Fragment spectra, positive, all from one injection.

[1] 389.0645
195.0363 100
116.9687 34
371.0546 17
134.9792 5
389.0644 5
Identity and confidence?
Possibly a dimer of the ion at 195.0363. Neutral losses: H2O to 371.0546. tR 537 s.

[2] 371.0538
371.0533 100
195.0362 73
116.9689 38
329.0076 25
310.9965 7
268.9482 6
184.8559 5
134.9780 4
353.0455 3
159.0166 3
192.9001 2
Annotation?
Likely metal adduct ion. tR 537 s.

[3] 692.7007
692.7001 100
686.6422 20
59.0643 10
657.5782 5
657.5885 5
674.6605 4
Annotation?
Likely inorganic or metal-containing ion. tR 542 s.

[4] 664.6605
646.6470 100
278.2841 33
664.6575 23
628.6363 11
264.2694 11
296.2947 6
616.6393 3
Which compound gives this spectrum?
Ion formula C43H86NO3+; adduct and structure open. tR 542 s.

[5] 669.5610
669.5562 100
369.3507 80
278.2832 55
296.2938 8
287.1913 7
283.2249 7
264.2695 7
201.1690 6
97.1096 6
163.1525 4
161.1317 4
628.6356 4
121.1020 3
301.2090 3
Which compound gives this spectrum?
Tentative composition C47H73O2+. This scan alone may not settle the call. tR 539 s.

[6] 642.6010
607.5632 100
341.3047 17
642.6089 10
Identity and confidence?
Tentative composition C39H80NO5+. This scan alone may not settle the call. tR 532 s.

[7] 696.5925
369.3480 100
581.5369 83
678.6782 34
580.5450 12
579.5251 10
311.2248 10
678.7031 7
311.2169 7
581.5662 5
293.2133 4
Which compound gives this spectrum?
Ion formula C45H78NO4+; adduct and structure open. This scan alone may not settle the call. tR 542 s.

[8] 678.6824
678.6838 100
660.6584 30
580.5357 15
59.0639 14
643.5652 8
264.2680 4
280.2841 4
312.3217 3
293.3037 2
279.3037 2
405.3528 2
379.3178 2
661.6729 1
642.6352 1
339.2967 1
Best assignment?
Likely inorganic or metal-containing ion. tR 530 s.

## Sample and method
Source given for the study: Homo sapiens/Rattus norvegicus
Sample: method: QTOF positive mode
Title: Metabolomics Workbench ST000661 - GNPS - CHOICE clinical weight loss study
Tags: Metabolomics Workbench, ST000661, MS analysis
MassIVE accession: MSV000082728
